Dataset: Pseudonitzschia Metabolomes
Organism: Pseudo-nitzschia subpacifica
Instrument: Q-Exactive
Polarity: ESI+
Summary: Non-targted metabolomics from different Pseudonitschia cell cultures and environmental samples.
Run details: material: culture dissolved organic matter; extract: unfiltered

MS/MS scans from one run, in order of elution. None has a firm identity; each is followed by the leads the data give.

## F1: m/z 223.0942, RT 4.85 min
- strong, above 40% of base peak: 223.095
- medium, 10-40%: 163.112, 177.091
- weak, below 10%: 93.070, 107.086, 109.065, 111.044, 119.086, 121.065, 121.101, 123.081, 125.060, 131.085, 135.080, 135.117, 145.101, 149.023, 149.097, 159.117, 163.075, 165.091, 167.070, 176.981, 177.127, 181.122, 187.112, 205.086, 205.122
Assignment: Best ion formula, uncertain: C10H16NaO4+.
Assigned peaks: m/z 93.070 C7H9+ | m/z 107.086 C8H11+ | m/z 109.065 C7H9O+ | m/z 111.044 C6H7O2+ | m/z 119.086 C9H11+ | m/z 121.065 C8H9O+ | m/z 121.101 C9H13+ | m/z 123.081 C8H11O+ | m/z 125.060 C7H9O2+ (loss of C3H7NaO2) | m/z 131.085 C10H11+ (loss of H5NaO4) | m/z 135.080 C9H11O+ (loss of CH5NaO3) | m/z 149.097 C10H13O+ (loss of H3NaO3) | m/z 163.075 C10H11O2+ (loss of H5NaO2) | m/z 165.091 C10H13O2+ (loss of H3NaO2) | m/z 167.070 C9H11O3+ (loss of CH5NaO) | m/z 223.095 C10H16NaO4+ precursor

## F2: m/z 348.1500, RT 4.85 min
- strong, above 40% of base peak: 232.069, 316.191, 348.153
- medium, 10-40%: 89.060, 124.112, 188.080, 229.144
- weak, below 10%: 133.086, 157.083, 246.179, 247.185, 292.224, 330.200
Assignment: Low-mass fragments fit 133.086 C6H13O3+, 124.112 C8H14N+, 89.060 C4H9O2+.

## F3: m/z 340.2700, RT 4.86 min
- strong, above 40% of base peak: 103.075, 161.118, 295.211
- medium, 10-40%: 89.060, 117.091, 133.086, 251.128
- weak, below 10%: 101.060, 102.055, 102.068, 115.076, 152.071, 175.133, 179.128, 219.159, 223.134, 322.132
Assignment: Best ion formula, uncertain: C16H38NO6+.
Assigned peaks: m/z 89.060 C4H9O2+ | m/z 101.060 C5H9O2+ | m/z 103.075 C5H11O2+ | m/z 115.076 C6H11O2+ | m/z 117.091 C6H13O2+ | m/z 133.086 C6H13O3+ | m/z 161.118 C8H17O3+ | m/z 175.133 C9H19O3+ | m/z 179.128 C8H19O4+ | m/z 295.211 C14H31O6+ (loss of C2H7N)

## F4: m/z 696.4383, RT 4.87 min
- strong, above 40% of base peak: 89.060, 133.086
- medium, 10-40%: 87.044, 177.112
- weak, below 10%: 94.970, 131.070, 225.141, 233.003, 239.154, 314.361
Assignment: [M+NH4]+ of C30H62O16, probably HO-PEG15-OH, OCCOCCOCCOCCOCCOCCOCCOCCOCCOCCOCCOCCOCCOCCOCCO. Likely class: Organooxygen compounds.
Assigned peaks: m/z 87.044 C4H7O2+ | m/z 89.060 C4H9O2+ (*CCOCCO) | m/z 131.070 C6H11O3+ | m/z 133.086 C6H13O3+ (*CCOCCOCCO) | m/z 177.112 C8H17O4+ (*CCOCCOCCOCCO)
Ranked candidates for C30H62O16 [M+NH4]+: HO-PEG15-OH, OCCOCCOCCOCCOCCOCCOCCOCCOCCOCCOCCOCCOCCOCCOCCO (0.89) | none of these (0.11)

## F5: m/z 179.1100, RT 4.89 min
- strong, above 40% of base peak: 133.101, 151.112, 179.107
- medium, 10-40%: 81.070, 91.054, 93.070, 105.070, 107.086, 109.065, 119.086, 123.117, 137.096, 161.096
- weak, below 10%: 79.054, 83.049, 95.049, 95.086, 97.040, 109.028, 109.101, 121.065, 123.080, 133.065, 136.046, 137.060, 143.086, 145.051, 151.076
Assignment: Unassigned.

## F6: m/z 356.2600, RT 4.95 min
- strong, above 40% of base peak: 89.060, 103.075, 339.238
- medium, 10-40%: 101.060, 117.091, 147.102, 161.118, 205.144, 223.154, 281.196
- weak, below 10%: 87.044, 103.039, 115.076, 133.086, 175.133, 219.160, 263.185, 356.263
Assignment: Low-mass fragments fit 147.102 C7H15O3+, 133.086 C6H13O3+, 117.091 C6H13O2+, 115.076 C6H11O2+, 103.075 C5H11O2+, 101.060 C5H9O2+, 89.060 C4H9O2+, 87.044 C4H7O2+. Commonly read as 89.060 (polyethylene glycol unit), though other structures fit.

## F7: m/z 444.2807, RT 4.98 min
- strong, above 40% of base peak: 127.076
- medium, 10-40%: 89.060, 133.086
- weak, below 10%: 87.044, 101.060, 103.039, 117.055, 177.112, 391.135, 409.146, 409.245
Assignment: Likely formula C19H38O10 ([M+NH4]+, ion C19H42NO10+).
Assigned peaks: m/z 87.044 C4H7O2+ | m/z 89.060 C4H9O2+ | m/z 101.060 C5H9O2+ | m/z 103.039 C4H7O3+ | m/z 117.055 C5H9O3+ | m/z 127.076 C7H11O2+ | m/z 133.086 C6H13O3+

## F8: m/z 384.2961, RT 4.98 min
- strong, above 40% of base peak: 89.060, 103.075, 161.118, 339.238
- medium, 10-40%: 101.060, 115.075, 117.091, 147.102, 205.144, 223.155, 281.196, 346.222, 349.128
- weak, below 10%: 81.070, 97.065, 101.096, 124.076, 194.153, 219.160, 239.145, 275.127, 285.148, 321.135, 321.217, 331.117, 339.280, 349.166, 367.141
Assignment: Likely formula C18H38O7 ([M+NH4]+, ion C18H42NO7+).
Assigned peaks: m/z 89.060 C4H9O2+ | m/z 97.065 C6H9O+ | m/z 101.060 C5H9O2+ | m/z 103.075 C5H11O2+ | m/z 115.075 C6H11O2+ | m/z 117.091 C6H13O2+ | m/z 147.102 C7H15O3+ | m/z 161.118 C8H17O3+ | m/z 194.153 C12H20NO+ | m/z 205.144 C10H21O4+ | m/z 223.155 C10H23O5+ | m/z 281.196 C13H29O6+ | m/z 339.238 C16H35O7+ (loss of C2H7N)

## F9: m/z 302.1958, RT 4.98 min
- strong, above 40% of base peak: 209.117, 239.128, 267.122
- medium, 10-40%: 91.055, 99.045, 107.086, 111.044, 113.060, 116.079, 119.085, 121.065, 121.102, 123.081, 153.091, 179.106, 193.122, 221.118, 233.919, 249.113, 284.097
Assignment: Best ion formula, uncertain: C15H28NO5+.
Assigned peaks: m/z 91.055 C7H7+ | m/z 99.045 C5H7O2+ | m/z 107.086 C8H11+ | m/z 111.044 C6H7O2+ | m/z 113.060 C6H9O2+ | m/z 119.085 C9H11+ | m/z 121.065 C8H9O+ | m/z 121.102 C9H13+ | m/z 123.081 C8H11O+ | m/z 153.091 C9H13O2+ | m/z 193.122 C12H17O2+ | m/z 209.117 C12H17O3+ (loss of C3H11NO2) | m/z 221.118 C13H17O3+ (loss of C2H11NO2) | m/z 239.128 C13H19O4+ (loss of C2H9NO)

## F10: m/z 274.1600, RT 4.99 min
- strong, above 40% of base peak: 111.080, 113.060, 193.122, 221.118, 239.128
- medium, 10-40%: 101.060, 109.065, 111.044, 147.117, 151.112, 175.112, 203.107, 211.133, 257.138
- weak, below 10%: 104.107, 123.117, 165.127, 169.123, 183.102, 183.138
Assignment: Low-mass fragments fit 169.123 C10H17O2+, 165.127 C11H17O+, 151.112 C10H15O+, 113.060 C6H9O2+, 111.080 C7H11O+, 111.044 C6H7O2+, 109.065 C7H9O+, 101.060 C5H9O2+.

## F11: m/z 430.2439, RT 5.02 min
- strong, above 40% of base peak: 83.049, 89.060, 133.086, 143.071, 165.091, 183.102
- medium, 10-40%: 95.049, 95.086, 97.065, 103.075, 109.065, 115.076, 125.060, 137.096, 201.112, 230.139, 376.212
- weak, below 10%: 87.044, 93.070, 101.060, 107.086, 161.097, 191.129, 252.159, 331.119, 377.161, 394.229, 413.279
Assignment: Precursor loses 3 H2O to 376.212. Candidate ion formulas, none certain: C21H36NO8+, score 0.84. If right, neutral C21H32O8, [M+NH4]+. Under C21H36NO8+: assigned ions: 376.212 C21H30NO5+, 252.159 C14H22NO3+, 230.139 C11H20NO4+, 201.112 C10H17O4+, 191.129 C9H19O4+, 183.102 C10H15O3+, 165.091 C10H13O2+, 161.097 C11H13O+, 143.071 C7H11O3+, 137.096 C9H13O+, 133.086 C6H13O3+, 125.060 C7H9O2+, 115.076 C6H11O2+, 109.065 C7H9O+, 107.086 C8H11+, 103.075 C5H11O2+, 101.060 C5H9O2+, 97.065 C6H9O+, 95.086 C7H11+, 95.049 C6H7O+, 93.070 C7H9+, 89.060 C4H9O2+, 87.044 C4H7O2+, 83.049 C5H7O+.

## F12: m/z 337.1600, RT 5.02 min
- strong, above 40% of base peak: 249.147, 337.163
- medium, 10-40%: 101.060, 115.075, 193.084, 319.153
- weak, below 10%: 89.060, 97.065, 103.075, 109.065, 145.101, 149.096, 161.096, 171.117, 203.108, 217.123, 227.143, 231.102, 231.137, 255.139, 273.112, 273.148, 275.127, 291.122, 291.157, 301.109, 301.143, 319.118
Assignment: Best ion formula, uncertain: C16H26NaO6+.
Assigned peaks: m/z 89.060 C4H9O2+ | m/z 97.065 C6H9O+ | m/z 101.060 C5H9O2+ | m/z 103.075 C5H11O2+ | m/z 109.065 C7H9O+ | m/z 115.075 C6H11O2+ | m/z 145.101 C11H13+ | m/z 149.096 C10H13O+ | m/z 161.096 C11H13O+ | m/z 171.117 C13H15+ | m/z 193.084 C9H14NaO3+ | m/z 203.108 C13H15O2+ | m/z 217.123 C14H17O2+ | m/z 231.102 C14H15O3+ | m/z 231.137 C15H19O2+ | m/z 249.147 C13H22NaO3+ (loss of C3H4O3) | m/z 291.157 C15H24NaO4+ (loss of CH2O2) | m/z 337.163 C16H26NaO6+ precursor

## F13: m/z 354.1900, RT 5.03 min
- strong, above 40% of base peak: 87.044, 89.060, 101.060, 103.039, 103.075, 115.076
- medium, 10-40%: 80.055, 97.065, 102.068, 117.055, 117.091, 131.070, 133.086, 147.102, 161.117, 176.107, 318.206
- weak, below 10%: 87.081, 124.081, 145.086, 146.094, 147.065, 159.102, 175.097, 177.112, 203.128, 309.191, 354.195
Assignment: Low-mass fragments fit 161.117 C8H17O3+, 159.102 C8H15O3+, 147.102 C7H15O3+, 145.086 C7H13O3+, 133.086 C6H13O3+, 131.070 C6H11O3+, 117.091 C6H13O2+, 117.055 C5H9O3+, 115.076 C6H11O2+, 103.075 C5H11O2+, 103.039 C4H7O3+, 101.060 C5H9O2+, 97.065 C6H9O+, 89.060 C4H9O2+, 87.044 C4H7O2+. Commonly read as 133.086 (polyethylene glycol unit), 89.060 (polyethylene glycol unit), though other structures fit. Candidate ion formulas, none certain: C18H28NO6+, score 0.41.

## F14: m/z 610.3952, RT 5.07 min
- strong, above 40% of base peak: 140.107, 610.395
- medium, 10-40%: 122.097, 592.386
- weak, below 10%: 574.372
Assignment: Best ion formula, uncertain: C33H56NO9+.
Assigned peaks: m/z 122.097 C8H12N+ | m/z 140.107 C8H14NO+ | m/z 592.386 C33H54NO8+ (loss of H2O) | m/z 610.395 C33H56NO9+ precursor

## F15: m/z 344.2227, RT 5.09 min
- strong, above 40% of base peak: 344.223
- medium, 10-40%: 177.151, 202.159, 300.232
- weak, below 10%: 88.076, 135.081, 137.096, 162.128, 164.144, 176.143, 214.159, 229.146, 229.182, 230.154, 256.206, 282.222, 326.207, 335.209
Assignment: Likely formula C21H29NO3 ([M+H]+, ion C21H30NO3+). Likely class: Pyridines and derivatives.
Assigned peaks: m/z 88.076 C4H10NO+ | m/z 135.081 C9H11O+ | m/z 137.096 C9H13O+ | m/z 162.128 C11H16N+ | m/z 164.144 C11H18N+ | m/z 176.143 C12H18N+ | m/z 177.151 C12H19N+• | m/z 202.159 C14H20N+ | m/z 214.159 C15H20N+ | m/z 230.154 C15H20NO+ | m/z 256.206 C18H26N+ (loss of C3H4O3) | m/z 282.222 C20H28N+ (loss of CH2O3) | m/z 300.232 C20H30NO+ (loss of CO2) | m/z 344.223 C21H30NO3+ precursor
Ranked candidates for C21H29NO3 [M+H]+: CCc1cc(CCC2(C3CCCC3)CC(=O)CC(=O)O2)cc(CC)n1 (0.30) | none of these (0.70)

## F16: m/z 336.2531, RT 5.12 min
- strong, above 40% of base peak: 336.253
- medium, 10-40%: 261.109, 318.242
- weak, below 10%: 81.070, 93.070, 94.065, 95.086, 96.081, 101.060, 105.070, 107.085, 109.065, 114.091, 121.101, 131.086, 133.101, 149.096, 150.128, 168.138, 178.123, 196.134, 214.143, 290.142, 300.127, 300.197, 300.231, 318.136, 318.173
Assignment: Ion formula C20H34NO3+; adduct and structure open.
Assigned peaks: m/z 81.070 C6H9+ | m/z 93.070 C7H9+ | m/z 94.065 C6H8N+ | m/z 95.086 C7H11+ | m/z 96.081 C6H10N+ | m/z 101.060 C5H9O2+ | m/z 105.070 C8H9+ | m/z 107.085 C8H11+ | m/z 109.065 C7H9O+ | m/z 114.091 C6H12NO+ | m/z 121.101 C9H13+ | m/z 131.086 C10H11+ | m/z 133.101 C10H13+ | m/z 149.096 C10H13O+ | m/z 150.128 C10H16N+ | m/z 168.138 C10H18NO+ | m/z 178.123 C11H16NO+ | m/z 196.134 C11H18NO2+ | m/z 318.242 C20H32NO2+ (loss of H2O) | m/z 336.253 C20H34NO3+ precursor

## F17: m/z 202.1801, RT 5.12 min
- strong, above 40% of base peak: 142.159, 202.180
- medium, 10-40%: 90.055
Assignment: Likely formula C11H23NO2 ([M+H]+, ion C11H24NO2+). Likely class: Carboxylic acids and derivatives.
Assigned peaks: m/z 90.055 C3H8NO2+ | m/z 142.159 C9H20N+ (loss of C2H4O2) | m/z 202.180 C11H24NO2+ precursor

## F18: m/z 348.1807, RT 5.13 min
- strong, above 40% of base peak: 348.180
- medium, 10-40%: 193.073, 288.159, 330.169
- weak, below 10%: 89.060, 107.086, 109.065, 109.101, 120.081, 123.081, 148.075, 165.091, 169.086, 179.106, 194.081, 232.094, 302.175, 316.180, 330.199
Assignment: Likely formula C19H25NO5 ([M+H]+, ion C19H26NO5+).
Assigned peaks: m/z 107.086 C8H11+ | m/z 109.065 C7H9O+ | m/z 109.101 C8H13+ | m/z 123.081 C8H11O+ | m/z 148.075 C9H10NO+ | m/z 193.073 C10H11NO3+• | m/z 288.159 C17H22NO3+ (loss of C2H4O2) | m/z 302.175 C18H24NO3+ (loss of CH2O2) | m/z 348.180 C19H26NO5+ precursor

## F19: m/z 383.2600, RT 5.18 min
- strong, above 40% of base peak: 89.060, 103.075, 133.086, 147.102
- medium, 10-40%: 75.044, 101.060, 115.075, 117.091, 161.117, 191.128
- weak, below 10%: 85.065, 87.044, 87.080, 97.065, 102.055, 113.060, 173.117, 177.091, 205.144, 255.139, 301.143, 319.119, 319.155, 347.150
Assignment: Low-mass fragments fit 173.117 C9H17O3+, 161.117 C8H17O3+, 147.102 C7H15O3+, 133.086 C6H13O3+, 117.091 C6H13O2+, 115.075 C6H11O2+, 113.060 C6H9O2+, 103.075 C5H11O2+, 102.055 C4H8NO2+, 101.060 C5H9O2+, 97.065 C6H9O+, 89.060 C4H9O2+, 87.080 C5H11O+, 87.044 C4H7O2+, 75.044 C3H7O2+. Commonly read as 133.086 (polyethylene glycol unit), 89.060 (polyethylene glycol unit), though other structures fit.
